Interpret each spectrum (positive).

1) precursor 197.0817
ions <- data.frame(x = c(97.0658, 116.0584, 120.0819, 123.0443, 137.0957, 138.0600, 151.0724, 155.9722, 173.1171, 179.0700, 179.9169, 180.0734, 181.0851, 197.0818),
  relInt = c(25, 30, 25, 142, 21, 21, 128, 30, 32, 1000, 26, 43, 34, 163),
  label = c(NA, NA, NA, "C7H7O2+ (loss of C3H6O2)", NA, NA, NA, NA, NA, "C10H11O3+ (loss of H2O)", NA, NA, NA, "C10H13O4+ (precursor)"))
Ion C10H13O4+, likely [M+H]+ of C10H12O4; structure open. This scan alone may not settle the call. RT 2.2 min.

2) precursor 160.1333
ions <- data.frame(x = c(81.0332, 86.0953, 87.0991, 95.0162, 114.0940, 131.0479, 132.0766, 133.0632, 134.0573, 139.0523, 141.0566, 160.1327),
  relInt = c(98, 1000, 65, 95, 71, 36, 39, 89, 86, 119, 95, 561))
Best ion formula, uncertain: C8H18NO2+. RT 2.2 min.

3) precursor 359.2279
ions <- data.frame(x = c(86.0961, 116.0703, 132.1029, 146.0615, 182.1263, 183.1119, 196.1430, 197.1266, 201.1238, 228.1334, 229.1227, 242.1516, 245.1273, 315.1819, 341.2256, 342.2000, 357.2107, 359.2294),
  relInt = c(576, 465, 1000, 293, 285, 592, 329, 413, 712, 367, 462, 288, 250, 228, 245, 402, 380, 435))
Composition C16H31N4O5+; not identified further. This scan alone may not settle the call. RT 2.1 min.

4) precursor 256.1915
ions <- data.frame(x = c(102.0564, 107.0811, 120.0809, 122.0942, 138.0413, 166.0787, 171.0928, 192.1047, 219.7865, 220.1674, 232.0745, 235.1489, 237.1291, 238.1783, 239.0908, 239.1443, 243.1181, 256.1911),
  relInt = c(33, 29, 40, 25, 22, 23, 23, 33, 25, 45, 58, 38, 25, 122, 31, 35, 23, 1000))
Best ion formula, uncertain: C14H26NO3+. This scan alone may not settle the call. RT 2.1 min.

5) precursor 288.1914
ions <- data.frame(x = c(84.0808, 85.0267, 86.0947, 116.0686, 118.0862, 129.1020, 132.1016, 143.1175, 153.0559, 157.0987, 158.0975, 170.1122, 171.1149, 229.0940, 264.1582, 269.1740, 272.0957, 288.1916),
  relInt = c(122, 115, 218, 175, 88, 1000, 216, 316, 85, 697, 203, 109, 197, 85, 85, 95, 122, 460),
  label = c("C5H10N+", NA, NA, NA, "C5H12NO2+", "C6H13N2O+", "C6H14NO2+", "C7H15N2O+", NA, NA, NA, NA, NA, NA, NA, NA, NA, "C13H26N3O4+ (precursor)"))
Ion C13H26N3O4+, likely [M+H]+ of C13H25N3O4; structure open. This scan alone may not settle the call. RT 2.1 min.
Candidates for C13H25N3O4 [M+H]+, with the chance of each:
Ile-Gly-Val, CCC(C)C(N)C(=O)NCC(=O)NC(C(=O)O)C(C)C: 10%
Gly-Ile-Val, CCC(C)C(NC(=O)CN)C(=O)NC(C(=O)O)C(C)C: 6%
Gly-Leu-Val, CC(C)CC(NC(=O)CN)C(=O)NC(C(=O)O)C(C)C: 4%
Leu-Gly-Val, CC(C)CC(N)C(=O)NCC(=O)NC(C(=O)O)C(C)C: 4%
none of these: 76%

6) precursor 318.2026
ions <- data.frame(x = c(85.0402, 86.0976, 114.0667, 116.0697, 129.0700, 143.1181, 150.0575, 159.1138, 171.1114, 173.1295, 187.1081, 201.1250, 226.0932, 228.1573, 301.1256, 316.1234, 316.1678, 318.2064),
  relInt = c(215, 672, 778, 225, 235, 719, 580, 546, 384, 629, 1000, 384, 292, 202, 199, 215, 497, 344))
Composition C14H28N3O5+; not identified further. This scan alone may not settle the call. RT 2.2 min.

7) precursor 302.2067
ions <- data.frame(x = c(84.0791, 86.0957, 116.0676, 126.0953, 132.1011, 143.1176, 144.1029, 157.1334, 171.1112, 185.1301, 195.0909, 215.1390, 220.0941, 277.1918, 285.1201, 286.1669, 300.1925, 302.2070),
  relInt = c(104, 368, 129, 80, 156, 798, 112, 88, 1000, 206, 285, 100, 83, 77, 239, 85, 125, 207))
Composition C14H28N3O4+; not identified further. This scan alone may not settle the call. RT 2.1 min.

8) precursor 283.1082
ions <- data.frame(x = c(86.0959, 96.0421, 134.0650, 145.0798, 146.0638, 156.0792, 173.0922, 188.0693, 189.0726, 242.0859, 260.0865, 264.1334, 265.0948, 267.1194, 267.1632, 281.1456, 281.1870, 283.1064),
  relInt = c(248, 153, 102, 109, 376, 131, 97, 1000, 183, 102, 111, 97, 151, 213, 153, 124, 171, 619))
Composition C16H15N2O3+; not identified further. This scan alone may not settle the call. RT 2.2 min.

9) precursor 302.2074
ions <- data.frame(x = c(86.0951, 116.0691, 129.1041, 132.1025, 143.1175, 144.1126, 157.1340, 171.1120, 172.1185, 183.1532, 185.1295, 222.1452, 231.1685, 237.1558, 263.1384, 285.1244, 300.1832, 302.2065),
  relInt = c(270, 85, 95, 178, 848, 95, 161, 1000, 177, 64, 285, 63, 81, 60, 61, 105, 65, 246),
  label = c(NA, NA, NA, "C6H14NO2+", "C7H15N2O+", "C6H14N3O+", "C8H17N2O+", "C8H15N2O2+", NA, NA, NA, "C8H20N3O4+ (loss of C6H8)", NA, NA, NA, NA, NA, "C14H28N3O4+ (precursor)"))
Ion C14H28N3O4+, likely [M+H]+ of C14H27N3O4; structure open. This scan alone may not settle the call. RT 2.2 min.
Candidates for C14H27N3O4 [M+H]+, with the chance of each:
Ala-Leu-Val, CC(C)CC(NC(=O)C(C)N)C(=O)NC(C(=O)O)C(C)C: 16%
Ala-Ile-Val, CCC(C)C(NC(=O)C(C)N)C(=O)NC(C(=O)O)C(C)C: 8%
Ala-Val-Leu, CC(C)CC(NC(=O)C(NC(=O)C(C)N)C(C)C)C(=O)O: 3%
none of these: 73%

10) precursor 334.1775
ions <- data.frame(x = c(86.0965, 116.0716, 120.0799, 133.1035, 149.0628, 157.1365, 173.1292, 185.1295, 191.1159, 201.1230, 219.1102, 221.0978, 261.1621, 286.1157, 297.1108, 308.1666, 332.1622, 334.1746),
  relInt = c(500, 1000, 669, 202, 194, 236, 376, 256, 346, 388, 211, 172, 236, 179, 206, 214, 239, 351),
  label = c("C5H12N+", "C5H10NO2+", "C8H10N+", NA, "C6H13O2S+", NA, "C8H17N2O2+", NA, NA, "C9H17N2O3+", NA, "C11H15N3S+•", "C12H25N2O2S+ (loss of C2H3NO2)", NA, NA, NA, NA, NA))
Best ion formula, uncertain: C14H28N3O4S+. This scan alone may not settle the call. RT 2.2 min.

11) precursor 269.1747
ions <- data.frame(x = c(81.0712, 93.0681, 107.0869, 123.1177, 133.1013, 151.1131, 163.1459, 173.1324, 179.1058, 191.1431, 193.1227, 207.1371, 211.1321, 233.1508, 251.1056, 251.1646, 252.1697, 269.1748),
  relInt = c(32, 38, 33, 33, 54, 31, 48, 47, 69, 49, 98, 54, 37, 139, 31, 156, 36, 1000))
Precursor loses H2O to 251.1646, C6H10O4 to 123.1177. Low-mass fragments fit 133.1013 C10H13+, 123.1177 C9H15+. RT 2.3 min.

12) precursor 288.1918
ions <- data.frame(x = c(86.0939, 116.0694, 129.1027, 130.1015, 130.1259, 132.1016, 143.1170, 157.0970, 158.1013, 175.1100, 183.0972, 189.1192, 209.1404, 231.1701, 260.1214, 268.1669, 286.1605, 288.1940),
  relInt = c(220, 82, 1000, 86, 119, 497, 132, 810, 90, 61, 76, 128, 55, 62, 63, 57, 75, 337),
  label = c(NA, NA, "C6H13N2O+", NA, NA, "C6H14NO2+", "C7H15N2O+", "C7H13N2O2+", NA, NA, NA, NA, NA, "C11H23N2O3+ (loss of C2H3NO)", NA, NA, NA, "C13H26N3O4+ (precursor)"))
Ion C13H26N3O4+, likely [M+H]+ of C13H25N3O4; structure open. This scan alone may not settle the call. RT 2.2 min.
Candidates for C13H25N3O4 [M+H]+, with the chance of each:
Ile-Gly-Val, CCC(C)C(N)C(=O)NCC(=O)NC(C(=O)O)C(C)C: 10%
Gly-Ile-Val, CCC(C)C(NC(=O)CN)C(=O)NC(C(=O)O)C(C)C: 6%
Gly-Leu-Val, CC(C)CC(NC(=O)CN)C(=O)NC(C(=O)O)C(C)C: 4%
Leu-Gly-Val, CC(C)CC(N)C(=O)NCC(=O)NC(C(=O)O)C(C)C: 4%
none of these: 76%

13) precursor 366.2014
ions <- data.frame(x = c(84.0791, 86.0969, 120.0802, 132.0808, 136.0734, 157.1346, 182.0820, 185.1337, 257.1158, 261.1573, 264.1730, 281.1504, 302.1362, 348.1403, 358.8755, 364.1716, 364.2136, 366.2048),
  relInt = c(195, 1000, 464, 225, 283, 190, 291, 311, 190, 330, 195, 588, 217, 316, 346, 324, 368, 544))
Low-mass fragments fit 132.0808 C9H10N+, 120.0802 C8H10N+, 86.0969 C5H12N+. RT 2.1 min.

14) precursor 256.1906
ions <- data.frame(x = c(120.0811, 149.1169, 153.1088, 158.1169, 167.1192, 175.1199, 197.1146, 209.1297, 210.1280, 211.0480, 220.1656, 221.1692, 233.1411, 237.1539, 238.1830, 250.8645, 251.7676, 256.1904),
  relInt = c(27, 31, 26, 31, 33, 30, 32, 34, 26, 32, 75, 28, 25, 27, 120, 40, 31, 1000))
Best ion formula, uncertain: C14H26NO3+. RT 2.1 min.

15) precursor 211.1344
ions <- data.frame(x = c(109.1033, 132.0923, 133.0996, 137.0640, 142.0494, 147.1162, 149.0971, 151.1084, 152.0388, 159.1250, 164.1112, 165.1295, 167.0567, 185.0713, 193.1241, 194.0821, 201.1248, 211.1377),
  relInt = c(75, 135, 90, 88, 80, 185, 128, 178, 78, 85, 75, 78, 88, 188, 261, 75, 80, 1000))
Precursor loses H2O to 193.1241, CH2O2 to 165.1295. Low-mass fragments fit 147.1162 C11H15+. RT 2.2 min.

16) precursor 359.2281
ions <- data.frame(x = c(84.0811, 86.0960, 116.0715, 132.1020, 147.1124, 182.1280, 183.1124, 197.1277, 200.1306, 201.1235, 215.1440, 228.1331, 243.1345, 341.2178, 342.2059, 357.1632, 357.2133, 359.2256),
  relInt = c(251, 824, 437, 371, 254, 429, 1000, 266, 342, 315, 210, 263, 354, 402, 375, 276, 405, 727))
Precursor loses H2O to 341.2178. Low-mass fragments fit 147.1124 C6H15N2O2+, 132.1020 C6H14NO2+, 86.0960 C5H12N+, 84.0811 C5H10N+. RT 2.1 min.

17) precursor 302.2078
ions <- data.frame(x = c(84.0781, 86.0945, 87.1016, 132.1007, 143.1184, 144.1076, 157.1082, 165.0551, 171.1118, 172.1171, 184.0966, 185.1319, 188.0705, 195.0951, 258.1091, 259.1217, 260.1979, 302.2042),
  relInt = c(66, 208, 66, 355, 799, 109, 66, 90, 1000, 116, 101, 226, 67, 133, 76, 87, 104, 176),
  label = c(NA, NA, NA, NA, "C7H15N2O+", NA, NA, "C9H9O3+", "C8H15N2O2+", NA, "C9H14NO3+", NA, NA, NA, NA, NA, NA, "C14H28N3O4+ (precursor)"))
Ion C14H28N3O4+, likely [M+H]+ of C14H27N3O4; structure open. This scan alone may not settle the call. RT 2.2 min.
Candidates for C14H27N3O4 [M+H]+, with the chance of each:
Ala-Leu-Val, CC(C)CC(NC(=O)C(C)N)C(=O)NC(C(=O)O)C(C)C: 16%
Ala-Ile-Val, CCC(C)C(NC(=O)C(C)N)C(=O)NC(C(=O)O)C(C)C: 8%
Ala-Val-Leu, CC(C)CC(NC(=O)C(NC(=O)C(C)N)C(C)C)C(=O)O: 3%
none of these: 73%

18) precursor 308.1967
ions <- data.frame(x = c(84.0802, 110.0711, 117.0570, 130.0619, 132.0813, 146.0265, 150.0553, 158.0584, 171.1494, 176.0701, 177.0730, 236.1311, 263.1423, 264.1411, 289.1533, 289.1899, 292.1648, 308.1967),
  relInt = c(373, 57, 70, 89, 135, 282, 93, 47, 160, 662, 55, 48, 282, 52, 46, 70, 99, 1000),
  label = c("C5H10N+", "C5H8N3+", "C8H7N+•", "C4H8N3O2+", "C9H10N+", NA, "C8H8NO2+", NA, "C9H19N2O+", "C10H10NO2+", NA, NA, NA, NA, NA, NA, "C15H22N3O3+ (loss of CH4)", "C16H26N3O3+ (precursor)"))
Best ion formula, uncertain: C16H26N3O3+. RT 2.1 min.

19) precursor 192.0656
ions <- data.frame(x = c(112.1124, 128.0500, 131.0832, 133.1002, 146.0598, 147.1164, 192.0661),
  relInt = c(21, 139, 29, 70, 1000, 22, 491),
  label = c(NA, "C9H6N+ (loss of CH2O2 + H2O)", NA, NA, "C9H8NO+ (loss of CH2O2)", NA, "C10H10NO3+ (precursor)"))
[M+H]+ of C10H9NO3, probably (2-oxo-2,3-dihydro-1H-indol-3-yl)acetic acid, O=C(O)CC1C(O)=Nc2ccccc21. Class: Indoles and derivatives. This scan alone may not settle the call. RT 2.3 min.
Candidates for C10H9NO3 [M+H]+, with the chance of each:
(2-oxo-2,3-dihydro-1H-indol-3-yl)acetic acid, O=C(O)CC1C(O)=Nc2ccccc21: 73%
4-hydroxy-1,2-dihydroquinoline-2-carboxylic acid, O=C(O)C1C=C(O)c2ccccc2N1: 3%
none of these: 24%

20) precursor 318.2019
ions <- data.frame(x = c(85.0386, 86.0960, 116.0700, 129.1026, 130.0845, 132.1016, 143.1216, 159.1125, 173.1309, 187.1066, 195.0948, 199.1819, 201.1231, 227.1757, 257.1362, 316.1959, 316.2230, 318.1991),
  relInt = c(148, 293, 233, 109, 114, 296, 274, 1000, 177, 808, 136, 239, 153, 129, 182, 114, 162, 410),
  label = c(NA, "C5H12N+", "C5H10NO2+", "C6H13N2O+", NA, "C6H14NO2+", NA, "C7H15N2O2+", NA, NA, NA, NA, "C9H17N2O3+", "C12H23N2O2+ (loss of C2H5NO3)", "C11H19N3O4+•", NA, NA, "C14H28N3O5+ (precursor)"))
Ion C14H28N3O5+, likely [M+H]+ of C14H27N3O5; structure open. This scan alone may not settle the call. RT 2.1 min.

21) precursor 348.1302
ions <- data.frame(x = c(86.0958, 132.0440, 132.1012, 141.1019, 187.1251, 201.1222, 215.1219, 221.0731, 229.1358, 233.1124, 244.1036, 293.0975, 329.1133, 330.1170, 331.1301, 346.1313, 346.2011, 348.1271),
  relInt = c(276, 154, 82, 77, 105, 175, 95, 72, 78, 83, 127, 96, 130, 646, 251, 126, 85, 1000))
Low-mass fragments fit 86.0958 C5H12N+. RT 2.1 min.

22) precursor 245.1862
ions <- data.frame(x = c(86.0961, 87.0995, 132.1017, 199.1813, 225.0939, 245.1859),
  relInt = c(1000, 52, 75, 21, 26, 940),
  label = c("C5H12N+", NA, "C6H14NO2+", NA, NA, "C12H25N2O3+ (precursor)"))
[M+H]+ of C12H24N2O3; a weak lead is H-Leu-Ile-OH, CCC(C)C(NC(=O)C(N)CC(C)C)C(=O)O or something close to it. RT 2.3 min.
Candidates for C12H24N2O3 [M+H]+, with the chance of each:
Isoleucylisoleucine, CCC(C)C(N)C(=O)NC(C(=O)O)C(C)CC: 6%
Leucylleucine, CC(C)CC(N)C(=O)NC(CC(C)C)C(=O)O: 5%
H-Leu-Ile-OH, CCC(C)C(NC(=O)C(N)CC(C)C)C(=O)O: 5%
H-Ile-Leu-OH, CCC(C)C(N)C(=O)NC(CC(C)C)C(=O)O: 4%
none of these: 80%

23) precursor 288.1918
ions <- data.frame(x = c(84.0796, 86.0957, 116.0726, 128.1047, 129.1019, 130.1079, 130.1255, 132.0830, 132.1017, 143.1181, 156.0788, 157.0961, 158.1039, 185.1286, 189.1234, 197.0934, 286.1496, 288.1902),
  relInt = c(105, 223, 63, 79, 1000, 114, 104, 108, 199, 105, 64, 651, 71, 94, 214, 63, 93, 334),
  label = c(NA, "C5H12N+", NA, NA, "C6H13N2O+", NA, NA, NA, "C6H14NO2+", "C7H15N2O+", NA, NA, NA, "C9H17N2O2+", "C8H17N2O3+ (loss of C5H9NO)", NA, NA, "C13H26N3O4+ (precursor)"))
Ion C13H26N3O4+, likely [M+H]+ of C13H25N3O4; structure open. RT 2.2 min.
Candidates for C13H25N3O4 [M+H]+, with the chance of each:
Val-Gly-Ile, CCC(C)C(NC(=O)CNC(=O)C(N)C(C)C)C(=O)O: 10%
Gly-Val-Leu, CC(C)CC(NC(=O)C(NC(=O)CN)C(C)C)C(=O)O: 8%
Gly-Val-Ile, CCC(C)C(NC(=O)C(NC(=O)CN)C(C)C)C(=O)O: 7%
none of these: 75%

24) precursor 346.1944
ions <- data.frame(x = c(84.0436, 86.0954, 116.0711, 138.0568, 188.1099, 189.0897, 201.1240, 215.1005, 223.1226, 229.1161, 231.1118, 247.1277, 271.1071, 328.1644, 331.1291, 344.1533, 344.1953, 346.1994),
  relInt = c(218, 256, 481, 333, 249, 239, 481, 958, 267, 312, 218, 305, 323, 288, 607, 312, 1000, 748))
Low-mass fragments fit 116.0711 C5H10NO2+, 84.0436 C4H6NO+. RT 2.2 min.

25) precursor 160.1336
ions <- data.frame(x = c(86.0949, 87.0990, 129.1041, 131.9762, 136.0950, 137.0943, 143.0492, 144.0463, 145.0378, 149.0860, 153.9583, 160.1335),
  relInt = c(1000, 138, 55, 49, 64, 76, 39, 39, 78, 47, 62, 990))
Composition C8H18NO2+; not identified further. This scan alone may not settle the call. RT 2.1 min.

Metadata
Source: Mus musculus
Mass spectrometer: maXis
Preparation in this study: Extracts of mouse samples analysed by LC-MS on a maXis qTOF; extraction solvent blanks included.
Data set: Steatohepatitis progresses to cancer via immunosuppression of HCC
Tags: HCC, NAFLD, NASH
